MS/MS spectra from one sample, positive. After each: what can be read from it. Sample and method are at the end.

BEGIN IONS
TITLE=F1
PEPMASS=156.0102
79.018 4 C5H3O+
80.049 5 C5H6N+
92.049 41 C6H6N+
96.044 4 C5H6NO+
108.044 100 C6H6NO+
110.060 27
113.964 6 C3NO2S+
156.011 7 C6H6NO2S+ (precursor)
END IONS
Ion C6H6NO2S+, likely [M+H]+ of C6H5NO2S; structure open. Estimated probability 0.84. Retention time: 2.3 min.

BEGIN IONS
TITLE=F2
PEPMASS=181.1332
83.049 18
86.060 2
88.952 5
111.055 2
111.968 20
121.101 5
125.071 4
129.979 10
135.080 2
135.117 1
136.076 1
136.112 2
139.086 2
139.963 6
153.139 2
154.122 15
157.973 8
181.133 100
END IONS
Ion C10H17N2O+, likely [M+H]+ of C10H16N2O; structure open. Retention time: 2.8 min.

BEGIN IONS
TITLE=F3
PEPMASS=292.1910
81.070 72 C6H9+
84.081 32 C5H10N+
85.065 8 C5H9O+
99.044 9 C5H7O2+
102.091 63 C5H12NO+
123.117 98 C9H15+
130.123 10 C7H16NO+
134.060 25 C8H8NO+
143.094 64
145.050 35
159.065 11
163.112 25 C11H15O+
190.124 8
193.138 32
202.107 100
213.147 22
216.123 25
274.215 9
END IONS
Ion formula probably C17H26NO3+. A better scan would help confirm this. Estimated probability 0.56. Retention time: 3.3 min.
Chance of each structure for C17H25NO3 [M+H]+: 9-oxo-9-(2-phenylethylamino)nonanoic acid, O=C(O)CCCCCCCC(=O)NCCc1ccccc1 (in silico): 11% | 9-hydroxy-8-oxo-N-(2-phenylethyl)nonanamide, O=C(CO)CCCCCCC(=O)NCCc1ccccc1: 3% | other: 86%

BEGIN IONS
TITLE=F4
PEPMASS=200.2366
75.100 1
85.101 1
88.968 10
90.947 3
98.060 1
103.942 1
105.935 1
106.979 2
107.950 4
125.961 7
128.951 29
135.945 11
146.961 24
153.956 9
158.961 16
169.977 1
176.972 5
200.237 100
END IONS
Ion formula probably C13H30N+. The call may need more than this one scan. Retention time: 4.2 min.

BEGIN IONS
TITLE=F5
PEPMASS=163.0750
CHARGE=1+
105.033 100 C7H5O+
163.075 30 C10H11O2+ (precursor)
END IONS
Ion C10H11O2+, likely [M+H]+ of C10H10O2; structure open. Estimated probability 0.85. Retention time: 5.3 min.
Chance of each structure for C10H10O2 [M+H]+: Allyl benzoate, C=CCOC(=O)c1ccccc1: 34% | 1-hexa-1,3,5-triynoxybutan-2-ol, C#CC#CC#COCC(O)CC: 15% | Benzoylacetone, CC(=O)CC(=O)c1ccccc1: 14% | other: 37%

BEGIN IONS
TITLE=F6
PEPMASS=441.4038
80.055 4
89.060 40
119.085 30 C9H11+
121.065 13 C8H9O+
133.086 23
141.138 33 C8H17N2+
142.123 100 C8H16NO+
159.149 39 C8H19N2O+
165.091 8 C10H13O2+
177.112 4
307.310 37 C20H39N2+
308.294 97 C20H38NO+
315.178 8
325.321 36 C20H41N2O+
423.394 61 C26H51N2O2+
END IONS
[M+H]+ of C26H52N2O3; a weak lead is N-[2-(hexanoylamino)ethyl]-12-hydroxyoctadecanamide, CCCCCCC(O)CCCCCCCCCCC(=O)NCCNC(=O)CCCCC or something close to it. Likely class: Fatty Acyls. Estimated probability 0.63. Retention time: 5.7 min.
Chance of each structure for C26H52N2O3 [M+H]+: N-[2-(hexanoylamino)ethyl]-12-hydroxyoctadecanamide, CCCCCCC(O)CCCCCCCCCCC(=O)NCCNC(=O)CCCCC: 63% | other: 37%

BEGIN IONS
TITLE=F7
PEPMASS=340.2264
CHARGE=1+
81.070 18 C6H9+
82.065 23 C5H8N+
102.091 4
109.065 37 C7H9O+
145.101 15 C11H13+
148.076 37 C9H10NO+
161.132 5 C12H17+
162.136 4
173.096 32 C12H13O+
190.032 4
190.122 100 C12H16NO+
204.138 4
205.141 6
283.263 13
293.183 4
294.188 31
298.273 4
340.227 80 C22H30NO2+ (precursor)
END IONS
Ion formula probably C22H30NO2+. Estimated probability 0.82. Retention time: 5.8 min.

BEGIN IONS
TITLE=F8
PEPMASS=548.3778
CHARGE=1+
81.070 22 C6H9+
85.028 38 C4H5O2+
95.085 23 C7H11+
97.065 7 C6H9O+
105.070 10 C8H9+
107.086 8 C8H11+
119.085 7 C9H11+
121.101 7 C9H13+
129.055 8 C6H9O3+
135.116 49 C10H15+
137.132 72 C10H17+
153.127 100 C10H17O+
161.132 41 C12H17+
171.138 86 C10H19O2+
179.143 50 C12H19O+
189.148 25 C10H21O3+
197.154 18 C12H21O2+
398.142 9
END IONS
Ion C28H54NO9+, likely [M+NH4]+ of C28H50O9; structure open. Likely class: Fatty Acyls. Estimated probability 0.99. Retention time: 5.9 min.
Chance of each structure for C28H50O9 [M+NH4]+: CCCCCCC=CCC(CC(=O)OC(CCCCCCC)CC(=O)O)OC1OC(C)C(O)C(O)C1O: 29% | CCCCCCC=CCC(CC(=O)O)OC(=O)CC(CCCCCCC)OC1OC(C)C(O)C(O)C1O (in silico): 4% | other: 67%

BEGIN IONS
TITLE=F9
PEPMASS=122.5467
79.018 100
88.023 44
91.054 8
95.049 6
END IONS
Formula: undetermined. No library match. Retention time: 5.9 min.

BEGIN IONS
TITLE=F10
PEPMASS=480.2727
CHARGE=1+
177.127 7 C12H17O+
270.185 2 C18H24NO+
304.172 9
323.164 2 C21H23O3+
325.130 3
326.138 2 C19H20NO4+
353.161 1
368.185 34 C22H26NO4+
394.201 16 C24H28NO4+
480.274 100 C29H38NO5+ (precursor)
END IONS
Ion formula probably C29H38NO5+. Another ion of the same compound would help confirm this. Estimated probability 0.50. Retention time: 6.0 min.

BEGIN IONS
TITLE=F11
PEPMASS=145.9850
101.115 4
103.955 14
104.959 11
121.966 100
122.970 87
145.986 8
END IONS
Likely inorganic or metal-containing ion. Estimated probability 0.80. Retention time: 6.5 min.

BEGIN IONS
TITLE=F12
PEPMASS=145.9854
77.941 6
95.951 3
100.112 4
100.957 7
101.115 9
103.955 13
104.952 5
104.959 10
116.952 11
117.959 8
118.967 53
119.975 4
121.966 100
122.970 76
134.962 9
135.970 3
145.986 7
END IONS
Likely inorganic or metal-containing ion. Estimated probability 0.80. Retention time: 9.8 min.

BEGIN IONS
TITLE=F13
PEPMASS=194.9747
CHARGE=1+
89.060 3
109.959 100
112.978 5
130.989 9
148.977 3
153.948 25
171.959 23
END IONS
Likely inorganic or metal-containing ion. Estimated probability 0.80. Retention time: 9.8 min.

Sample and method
Species: Homo sapiens
Mass spectrometer: Q Exactive
Clinical group: no disease reported
Method: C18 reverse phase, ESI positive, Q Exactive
Material: tooth powder
Extract: methanol-water (1:1)
Dataset: phase2 1000 teeth
Keywords: Teeth, Stains
MassIVE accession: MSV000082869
